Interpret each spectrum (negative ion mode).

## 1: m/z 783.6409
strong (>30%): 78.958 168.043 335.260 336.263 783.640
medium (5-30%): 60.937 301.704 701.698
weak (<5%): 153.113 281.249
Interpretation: Tentative composition C45H88N2O6P-. This ion alone may not settle the call. Retention 700 s.

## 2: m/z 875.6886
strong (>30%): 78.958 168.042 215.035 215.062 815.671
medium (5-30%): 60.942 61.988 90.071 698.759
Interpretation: Tentative composition C48H96N2O9P-. Retention 703 s.

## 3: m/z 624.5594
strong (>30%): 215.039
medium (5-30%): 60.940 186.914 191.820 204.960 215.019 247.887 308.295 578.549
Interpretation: Tentative composition C38H74NO5-. Retention 703 s.

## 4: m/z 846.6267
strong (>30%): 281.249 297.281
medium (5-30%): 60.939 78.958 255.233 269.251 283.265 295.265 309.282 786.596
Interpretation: Ion C46H89NO10P-, likely [M+HCOO]- of C45H88NO8P; structure open. Likely class: Glycerophospholipids. Retention 705 s.
Peak assignments: 255.233 C16H31O2-; 281.249 C18H33O2-; 283.265 C18H35O2-; 295.265 C19H35O2-; 297.281 C19H37O2-; 309.282 C20H37O2-

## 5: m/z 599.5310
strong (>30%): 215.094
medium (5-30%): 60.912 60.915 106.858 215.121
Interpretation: Tentative composition C36H72ClN2O2-. This ion alone may not settle the call. Retention 705 s.

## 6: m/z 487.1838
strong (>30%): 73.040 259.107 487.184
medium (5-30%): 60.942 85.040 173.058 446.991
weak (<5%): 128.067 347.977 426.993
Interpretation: Low-mass fragments fit 173.058 C6H9N2O4-. Tentative formulas, best first: C22H25F2N8OS- 0.11. Retention 707 s.

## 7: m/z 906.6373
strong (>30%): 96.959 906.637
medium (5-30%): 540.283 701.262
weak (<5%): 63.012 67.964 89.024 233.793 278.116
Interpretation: Tentative composition C48H92NO12S-. Retention 707 s.

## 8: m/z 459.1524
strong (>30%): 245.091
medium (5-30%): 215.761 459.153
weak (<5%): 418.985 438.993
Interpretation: Tentative formulas, best first: C21H23N4O8- 0.33. Retention 707 s.

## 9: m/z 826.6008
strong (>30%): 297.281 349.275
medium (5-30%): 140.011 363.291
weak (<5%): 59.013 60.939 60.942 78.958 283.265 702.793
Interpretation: Tentative composition C46H85NO9P-. This ion alone may not settle the call. Retention 708 s.
Peak assignments: 140.011 C2H7NO4P-; 297.281 C19H37O2-; 349.275 C22H37O3-; 363.291 C23H39O3-

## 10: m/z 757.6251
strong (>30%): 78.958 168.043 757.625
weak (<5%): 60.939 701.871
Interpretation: Tentative composition C43H86N2O6P-. This ion alone may not settle the call. Retention 712 s.

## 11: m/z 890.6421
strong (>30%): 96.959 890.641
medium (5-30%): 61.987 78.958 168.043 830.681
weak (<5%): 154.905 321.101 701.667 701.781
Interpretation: Tentative composition C48H92NO11S-. This scan alone may not settle the call. Retention 712 s.

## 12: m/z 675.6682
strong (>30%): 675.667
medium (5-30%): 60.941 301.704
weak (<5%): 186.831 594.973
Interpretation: Reads as inorganic or metal-containing ion. Retention 712 s.

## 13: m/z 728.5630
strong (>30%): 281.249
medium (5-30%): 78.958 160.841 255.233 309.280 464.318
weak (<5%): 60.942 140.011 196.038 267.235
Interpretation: Ion C41H79NO7P-, likely [M-H]- of C41H80NO7P; structure open. Likely class: Glycerophospholipids. Retention 713 s.
Peak assignments: 78.958 O3P-; 140.011 C2H7NO4P-; 255.233 C16H31O2-; 267.235 C17H31O2-; 281.249 C18H33O2-; 309.280 C20H37O2-; 464.318 C23H47NO6P-

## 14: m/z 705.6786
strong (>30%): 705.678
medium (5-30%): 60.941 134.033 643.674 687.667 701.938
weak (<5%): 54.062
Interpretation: Tentative composition C46H89O4-. Retention 715 s.

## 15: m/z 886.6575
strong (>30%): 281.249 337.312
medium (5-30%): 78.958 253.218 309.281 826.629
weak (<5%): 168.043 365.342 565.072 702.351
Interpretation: A weak lead: PC 40:2, C48H92NO8P, [M+HCOO]-. Retention 718 s.
Peak assignments: 253.218 C16H29O2-; 281.249 C18H33O2-; 309.281 C20H37O2-; 337.312 C22H41O2-; 365.342 C24H45O2-

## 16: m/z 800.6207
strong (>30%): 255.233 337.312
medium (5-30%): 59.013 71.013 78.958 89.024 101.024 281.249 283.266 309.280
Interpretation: Ion C45H87NO8P-, likely [M-H]- of C45H88NO8P; structure open. Likely class: Glycerophospholipids. Retention 718 s.
Possible structures for C45H88NO8P [M-H]- (probability): CCCCCCCCC=CCCCCCCCCCCCC(=O)OC(COC(=O)CCCCCCCCCCCCCCC)COP(=O)(O)OCCN(C)C, p=0.18; CCCCCCCCC=CCCCCCCCCCCCC(=O)OCC(COP(=O)(O)OCCN(C)C)OC(=O)CCCCCCCCCCCCCCC, p=0.07; not listed, p=0.75
Peak assignments: 255.233 C16H31O2-; 281.249 C18H33O2-; 283.266 C18H35O2-; 309.280 C20H37O2-; 337.312 C22H41O2-

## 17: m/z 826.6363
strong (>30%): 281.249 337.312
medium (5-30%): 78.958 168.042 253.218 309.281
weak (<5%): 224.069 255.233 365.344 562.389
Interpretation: Ion C47H89NO8P-, likely [M-H]- of C47H90NO8P; structure open. Likely class: Glycerophospholipids. Retention 719 s.
Possible structures for C47H90NO8P [M-H]- (probability): CCCCCCC=CCCCCCCCCCC(=O)OC(COC(=O)CCCCCCCCCCCC=CCCCCCCCC)COP(=O)(O)OCCN(C)C, p=0.06; CCCCCCCCC=CCCCCCCCCCCCC(=O)OC(COC(=O)CCCCCCCC=CCCCCCCCC)COP(=O)(O)OCCN(C)C, p=0.05; not listed, p=0.89
Peak assignments: 253.218 C16H29O2-; 281.249 C18H33O2-; 309.281 C20H37O2-; 337.312 C22H41O2-

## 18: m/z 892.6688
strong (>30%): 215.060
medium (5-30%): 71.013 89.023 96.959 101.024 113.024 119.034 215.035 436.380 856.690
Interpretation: Tentative composition C49H95ClNO10-. This ion alone may not settle the call. Retention 719 s.
Peak assignments: 215.060 C12H9NO3-•; 436.380 C27H50NO3-; 856.690 C49H94NO10- loss of HCl

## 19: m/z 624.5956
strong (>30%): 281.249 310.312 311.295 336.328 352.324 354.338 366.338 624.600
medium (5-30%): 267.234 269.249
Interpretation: A weak lead: Cer 39:0;O3, C39H79NO4, [M-H]-. Retention 719 s.
Peak assignments: 267.234 C17H31O2-; 269.249 C17H33O2-; 281.249 C18H33O2-; 310.312 C20H40NO-; 311.295 C20H39O2-; 336.328 C22H42NO-; 352.324 C22H42NO2-; 354.338 C22H44NO2-; 366.338 C23H44NO2-; 624.600 C39H78NO4- precursor

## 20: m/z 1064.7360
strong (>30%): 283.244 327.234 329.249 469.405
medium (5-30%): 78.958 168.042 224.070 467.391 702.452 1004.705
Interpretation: Ion C63H103NO10P-, likely [M+HCOO]- of C62H102NO8P; structure open. Likely class: Glycerophospholipids. This scan alone may not settle the call. Retention 720 s.
Peak assignments: 224.070 C7H15NO5P-; 283.244 C21H31-; 327.234 C22H31O2-; 329.249 C22H33O2-; 467.391 C32H51O2-; 469.405 C32H53O2-; 702.452 C40H65NO7P-

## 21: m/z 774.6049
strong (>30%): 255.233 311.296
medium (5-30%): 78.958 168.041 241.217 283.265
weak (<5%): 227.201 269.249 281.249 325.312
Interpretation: Ion C43H85NO8P-, likely [M-H]- of C43H86NO8P; structure open. Likely class: Glycerophospholipids. Retention 720 s.
Peak assignments: 241.217 C15H29O2-; 255.233 C16H31O2-; 281.249 C18H33O2-; 283.265 C18H35O2-; 311.296 C20H39O2-

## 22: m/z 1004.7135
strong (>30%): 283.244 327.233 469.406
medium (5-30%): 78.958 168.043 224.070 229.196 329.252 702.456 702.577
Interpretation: Tentative composition C61H99NO8P-. This ion alone may not settle the call. Retention 722 s.
Peak assignments: 168.043 C8H8O4-•; 224.070 C7H15NO5P-; 283.244 C21H31-; 327.233 C22H31O2-; 469.406 C32H53O2-; 702.456 C40H65NO7P-

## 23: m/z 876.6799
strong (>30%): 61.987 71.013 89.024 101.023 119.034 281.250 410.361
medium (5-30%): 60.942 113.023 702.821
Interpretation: Tentative composition C48H94NO12-. This scan alone may not settle the call. Retention 722 s.

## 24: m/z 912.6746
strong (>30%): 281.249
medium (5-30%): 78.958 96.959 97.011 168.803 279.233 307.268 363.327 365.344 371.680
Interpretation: A weak lead: PC 42:3, C50H94NO8P, [M+HCOO]-. This scan alone may not settle the call. Retention 722 s.
Peak assignments: 279.233 C18H31O2-; 281.249 C18H33O2-; 363.327 C24H43O2-; 365.344 C24H45O2-

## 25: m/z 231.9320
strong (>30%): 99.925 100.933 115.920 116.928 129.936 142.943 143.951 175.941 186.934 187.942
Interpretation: Reads as inorganic or metal-containing ion. Retention 722 s.

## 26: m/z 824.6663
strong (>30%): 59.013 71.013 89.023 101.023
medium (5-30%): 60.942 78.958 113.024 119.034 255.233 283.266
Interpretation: Composition C48H90NO9-; not identified further. Retention 723 s.

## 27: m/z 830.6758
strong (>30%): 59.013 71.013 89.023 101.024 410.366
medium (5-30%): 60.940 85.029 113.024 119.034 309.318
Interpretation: Tentative composition C47H92NO10-. This ion alone may not settle the call. Retention 724 s.

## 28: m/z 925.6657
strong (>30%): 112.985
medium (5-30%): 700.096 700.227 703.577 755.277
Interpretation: Composition C49H95N2NaO10P-; not identified further. This ion alone may not settle the call. Retention 724 s.

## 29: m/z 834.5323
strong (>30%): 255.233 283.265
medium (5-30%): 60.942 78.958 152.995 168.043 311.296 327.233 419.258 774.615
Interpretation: Lipid PS 40:6 (C46H78NO10P, [M-H]-); chains and positions are not fixed. This scan alone may not settle the call. The spectrum may be mixed. Retention 726 s.
Peak assignments: 168.043 C4H11NO4P-; 255.233 C16H31O2-; 283.265 C18H35O2-; 311.296 C20H39O2-; 419.258 C21H40O6P-

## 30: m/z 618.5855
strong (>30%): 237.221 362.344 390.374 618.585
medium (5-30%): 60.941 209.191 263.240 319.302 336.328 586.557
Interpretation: A weak lead: Cer 40:2;O2, C40H77NO3, [M-H]-. Retention 726 s.
Peak assignments: 209.191 C14H25O-; 263.240 C18H31O-; 319.302 C22H39O-; 336.328 C22H42NO-; 362.344 C24H44NO-; 390.374 C26H48NO-; 586.557 C39H72NO2- loss of CH4O; 618.585 C40H76NO3- precursor

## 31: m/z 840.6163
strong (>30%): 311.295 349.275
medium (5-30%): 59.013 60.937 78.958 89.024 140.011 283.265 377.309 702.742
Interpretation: A weak lead: PE O-40:4, C45H84NO7P, [M+CH3COO]-. This ion alone may not settle the call. Retention 726 s.
Peak assignments: 283.265 C18H35O2-; 349.275 C22H37O3-; 377.309 C24H41O3-

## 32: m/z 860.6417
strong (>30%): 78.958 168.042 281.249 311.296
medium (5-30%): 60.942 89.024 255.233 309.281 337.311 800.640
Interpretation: A weak lead: HexCer 42:2;O3, C48H91NO9, [M+Cl]-. This ion alone may not settle the call. Retention 727 s.
Peak assignments: 255.233 C16H31O2-; 281.249 C18H33O2-; 309.281 C20H37O2-; 311.296 C20H39O2-; 337.311 C22H41O2-

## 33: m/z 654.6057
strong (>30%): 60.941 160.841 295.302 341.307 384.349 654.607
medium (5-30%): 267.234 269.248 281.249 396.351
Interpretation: Ion C40H80NO5-, likely [M-H]- of C40H81NO5; structure open. Likely class: Sphingolipids. This scan alone may not settle the call. Retention 728 s.
Peak assignments: 267.234 C17H31O2-; 281.249 C18H33O2-; 295.302 C20H39O-; 341.307 C21H41O3-; 384.349 C23H46NO3-; 396.351 C24H46NO3-; 654.607 C40H80NO5- precursor

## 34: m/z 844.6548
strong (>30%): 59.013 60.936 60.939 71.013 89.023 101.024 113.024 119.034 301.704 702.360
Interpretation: Tentative composition C47H90NO11-. This scan alone may not settle the call. Retention 729 s.

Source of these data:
Sample origin: Danio rerio
Mass spectrometer: Thermo Q Exactive HF-X Orbitrap
Time: 4 weeks
Material: muscle
Method: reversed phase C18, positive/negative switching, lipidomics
Genotype: wild type
Sample: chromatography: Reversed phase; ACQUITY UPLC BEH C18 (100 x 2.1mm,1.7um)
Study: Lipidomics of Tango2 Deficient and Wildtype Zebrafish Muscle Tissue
